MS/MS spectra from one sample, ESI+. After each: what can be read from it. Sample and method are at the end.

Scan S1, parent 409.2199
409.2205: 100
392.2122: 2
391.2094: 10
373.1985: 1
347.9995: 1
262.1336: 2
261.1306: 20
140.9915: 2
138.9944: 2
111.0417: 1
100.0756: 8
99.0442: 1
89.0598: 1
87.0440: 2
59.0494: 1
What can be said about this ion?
Neutral losses: H2O to 391.2094. Fragments: 391.2094 C20H32NaO6+, 261.1306 C10H22NaO6+, 89.0598 C4H9O2+, 87.0440 C4H7O2+. Likely formula C20H34O7 ([M+Na]+, ion C20H34NaO7+). Elutes at 3.5 min.

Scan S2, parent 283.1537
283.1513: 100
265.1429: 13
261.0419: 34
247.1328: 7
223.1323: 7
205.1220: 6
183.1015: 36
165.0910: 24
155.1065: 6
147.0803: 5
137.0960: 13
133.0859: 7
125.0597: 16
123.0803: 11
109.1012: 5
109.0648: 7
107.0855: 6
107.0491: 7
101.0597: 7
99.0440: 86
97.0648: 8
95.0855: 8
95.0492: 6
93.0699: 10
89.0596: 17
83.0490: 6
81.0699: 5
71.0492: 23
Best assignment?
Neutral losses: H2O to 265.1429, C6H10O4 to 137.0960. Small ions: 99.0440 C5H7O2+, 89.0596 C4H9O2+, 71.0492 C4H7O+. Possible markers: 89.0596 (polyethylene glycol unit). Elutes at 3.5 min.

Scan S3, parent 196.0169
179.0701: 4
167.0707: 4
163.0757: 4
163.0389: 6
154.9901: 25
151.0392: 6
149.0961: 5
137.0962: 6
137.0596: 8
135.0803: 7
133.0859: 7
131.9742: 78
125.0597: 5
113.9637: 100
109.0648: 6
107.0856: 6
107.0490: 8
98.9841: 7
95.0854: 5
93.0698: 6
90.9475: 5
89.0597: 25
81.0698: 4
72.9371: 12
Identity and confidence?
Reads as iron adduct ion (FeC6H10N3O+). Elutes at 3.6 min.

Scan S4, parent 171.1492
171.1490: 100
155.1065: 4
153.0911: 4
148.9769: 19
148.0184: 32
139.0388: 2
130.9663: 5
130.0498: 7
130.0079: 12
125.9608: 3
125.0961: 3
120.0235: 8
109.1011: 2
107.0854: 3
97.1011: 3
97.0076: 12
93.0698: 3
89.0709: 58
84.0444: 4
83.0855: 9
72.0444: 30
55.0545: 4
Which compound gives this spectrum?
[M+H]+ of C9H18N2O; a weak lead is 3-Cyclohexyl-1,1-dimethylurea, CN(C)C(=O)NC1CCCCC1 or something close to it. Elutes at 3.5 min.
Structure candidates for C9H18N2O [M+H]+, most likely first: 3-Cyclohexyl-1,1-dimethylurea, CN(C)C(=O)NC1CCCCC1: 48%; other: 52%

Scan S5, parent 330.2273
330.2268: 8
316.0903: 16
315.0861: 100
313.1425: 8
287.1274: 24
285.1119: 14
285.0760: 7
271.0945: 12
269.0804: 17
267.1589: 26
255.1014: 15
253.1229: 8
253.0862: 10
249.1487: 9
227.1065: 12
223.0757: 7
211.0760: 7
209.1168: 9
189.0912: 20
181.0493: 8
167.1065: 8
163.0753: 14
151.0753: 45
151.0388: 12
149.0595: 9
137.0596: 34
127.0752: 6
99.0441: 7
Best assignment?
Fragments: 267.1589 C15H23O4+, 163.0753 C10H11O2+, 151.0753 C9H11O2+, 137.0596 C8H9O2+. Likely formula C17H28O5 ([M+NH4]+, ion C17H32NO5+). Much of the strong signal is not assigned to this ion. Elutes at 3.6 min.

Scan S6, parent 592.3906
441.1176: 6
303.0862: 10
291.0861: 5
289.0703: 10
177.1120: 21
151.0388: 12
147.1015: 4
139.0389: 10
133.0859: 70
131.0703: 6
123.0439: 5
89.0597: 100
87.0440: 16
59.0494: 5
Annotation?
Fragments: 177.1120 C8H17O4+, 151.0388 C8H7O3+, 139.0389 C7H7O3+, 133.0859 C6H13O3+, 89.0597 C4H9O2+, 87.0440 C4H7O2+. Likely formula C26H54O13 ([M+NH4]+, ion C26H58NO13+). Elutes at 3.6 min.
Structure candidates for C26H54O13 [M+NH4]+, most likely first: CCOCCOCCOCCOCCOCCOCCOCCOCCOCCOCCOCCOCCO: 30%; OCCOCCOCCOCCOCCOCCCCOCCOCCOCCOCCOCCOCCO: 5%; other: 65%

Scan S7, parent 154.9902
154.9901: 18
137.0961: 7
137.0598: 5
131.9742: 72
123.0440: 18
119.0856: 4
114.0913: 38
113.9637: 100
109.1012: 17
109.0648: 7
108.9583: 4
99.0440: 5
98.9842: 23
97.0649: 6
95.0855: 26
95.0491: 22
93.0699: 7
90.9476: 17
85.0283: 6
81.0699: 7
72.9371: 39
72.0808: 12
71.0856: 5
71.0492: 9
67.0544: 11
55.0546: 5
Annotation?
Reads as iron adduct ion (FeC4H7N2O+). Elutes at 3.5 min.

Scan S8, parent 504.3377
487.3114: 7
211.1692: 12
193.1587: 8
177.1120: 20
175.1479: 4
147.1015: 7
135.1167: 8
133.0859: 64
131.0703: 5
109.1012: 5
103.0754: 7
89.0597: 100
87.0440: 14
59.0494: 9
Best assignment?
Assigned ions: 211.1692 C13H23O2+, 177.1120 C8H17O4+, 133.0859 C6H13O3+, 89.0597 C4H9O2+, 87.0440 C4H7O2+, 59.0494 C3H7O+. [M+NH4]+ of C22H46O11; best candidate, uncertain: CCOCCOCCOCCOCCOCCOCCOCCOCCOCCOCCO. Likely class: Organooxygen compounds. Elutes at 3.4 min.
Structure candidates for C22H46O11 [M+NH4]+, most likely first: CCOCCOCCOCCOCCOCCOCCOCCOCCOCCOCCO: 60%; OCCOCCOCCOCCOCCCCOCCOCCOCCOCCOCCO: 3%; other: 37%

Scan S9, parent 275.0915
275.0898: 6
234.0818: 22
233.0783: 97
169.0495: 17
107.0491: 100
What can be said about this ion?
Peaks explained: 169.0495 C8H9O4+, 107.0491 C7H7O+. [M+H]+ of C15H14O5, probably phloretin, O=C(CCc1ccc(O)cc1)c1c(O)cc(O)cc1O. Much of the strong signal is not assigned to this ion. Elutes at 3.6 min.

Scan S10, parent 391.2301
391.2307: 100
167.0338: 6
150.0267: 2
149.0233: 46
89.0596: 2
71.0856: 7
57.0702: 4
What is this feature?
Composition C17H36NaO8+; not identified further. This ion alone may not settle the call. Elutes at 3.4 min.

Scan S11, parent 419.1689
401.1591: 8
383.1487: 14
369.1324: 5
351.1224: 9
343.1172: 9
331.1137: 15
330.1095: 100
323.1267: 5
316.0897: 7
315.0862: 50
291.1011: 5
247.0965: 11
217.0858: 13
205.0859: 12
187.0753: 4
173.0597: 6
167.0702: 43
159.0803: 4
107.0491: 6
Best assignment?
Neutral losses: 2 H2O to 383.1487. Peaks explained: 383.1487 C22H23O6+, 315.0862 C17H15O6+, 247.0965 C14H15O4+, 217.0858 C13H13O3+, 205.0859 C12H13O3+, 167.0702 C9H11O3+. Likely syringaresinol, COc1cc(C2OCC3C(c4cc(OC)c(O)c(OC)c4)OCC23)cc(OC)c1O or a close isomer (C22H26O8, [M+H]+). Elutes at 3.4 min.
Structure candidates for C22H26O8 [M+H]+, most likely first: syringaresinol, COc1cc(C2OCC3C(c4cc(OC)c(O)c(OC)c4)OCC23)cc(OC)c1O: 43%; other: 57%

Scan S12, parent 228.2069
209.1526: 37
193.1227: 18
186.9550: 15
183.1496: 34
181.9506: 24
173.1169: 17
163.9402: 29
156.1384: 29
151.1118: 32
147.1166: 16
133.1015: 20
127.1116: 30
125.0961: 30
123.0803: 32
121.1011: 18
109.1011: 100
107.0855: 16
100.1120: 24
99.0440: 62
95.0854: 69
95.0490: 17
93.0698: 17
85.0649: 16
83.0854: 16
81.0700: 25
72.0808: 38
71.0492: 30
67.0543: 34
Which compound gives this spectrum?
Neutral losses: C2H7N to 183.1496. Tentative composition C12H26N3O+. This spectrum alone may not be enough to confirm it. Elutes at 3.6 min.

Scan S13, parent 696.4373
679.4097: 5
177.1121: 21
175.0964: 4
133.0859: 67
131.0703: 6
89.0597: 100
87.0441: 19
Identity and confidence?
Assigned ions: 177.1121 C8H17O4+, 133.0859 C6H13O3+, 89.0597 C4H9O2+. [M+NH4]+ of C30H62O16, probably HO-PEG15-OH, OCCOCCOCCOCCOCCOCCOCCOCCOCCOCCOCCOCCOCCOCCOCCO. Likely class: Organooxygen compounds. Elutes at 3.5 min.
Structure candidates for C30H62O16 [M+NH4]+, most likely first: HO-PEG15-OH, OCCOCCOCCOCCOCCOCCOCCOCCOCCOCCOCCOCCOCCOCCOCCO: 89%; other: 11%

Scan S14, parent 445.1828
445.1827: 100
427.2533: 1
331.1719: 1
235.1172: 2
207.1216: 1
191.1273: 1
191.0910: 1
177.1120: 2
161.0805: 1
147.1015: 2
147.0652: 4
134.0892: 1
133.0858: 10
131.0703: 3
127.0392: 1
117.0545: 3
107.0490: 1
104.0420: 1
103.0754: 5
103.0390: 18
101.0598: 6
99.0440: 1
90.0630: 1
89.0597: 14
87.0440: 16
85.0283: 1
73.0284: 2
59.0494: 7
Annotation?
Peaks explained: 133.0858 C6H13O3+, 103.0390 C4H7O3+, 101.0598 C5H9O2+, 89.0597 C4H9O2+, 87.0440 C4H7O2+, 59.0494 C3H7O+. Likely formula C22H30O8 ([M+Na]+, ion C22H30NaO8+). Elutes at 3.5 min.
Structure candidates for C22H30O8 [M+Na]+, most likely first: 5,5'-Dimethoxysecoisolariciresinol, COc1cc(CC(CO)C(CO)Cc2cc(OC)c(O)c(OC)c2)cc(OC)c1O: 18%; other: 82%

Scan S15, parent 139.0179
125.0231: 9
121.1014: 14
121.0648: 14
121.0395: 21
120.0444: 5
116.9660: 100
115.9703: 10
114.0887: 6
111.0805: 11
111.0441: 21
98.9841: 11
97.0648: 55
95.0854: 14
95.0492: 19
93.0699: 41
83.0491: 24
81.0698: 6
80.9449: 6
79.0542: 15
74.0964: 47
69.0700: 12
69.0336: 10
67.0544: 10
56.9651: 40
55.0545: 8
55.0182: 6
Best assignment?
Small ions: 55.0545 C4H7+. Elutes at 3.5 min.

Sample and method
Source given for the study: built environment
Acquired on: Q Exactive
Study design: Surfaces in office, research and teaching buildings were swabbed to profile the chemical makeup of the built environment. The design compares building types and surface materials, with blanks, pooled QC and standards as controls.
Sample: setting: research building; surface location: 2nd floor west lounge; material: whiteboard surface swab; extract: 50% ethanol; method: C18 positive ESI Q Exactive Plus
Project: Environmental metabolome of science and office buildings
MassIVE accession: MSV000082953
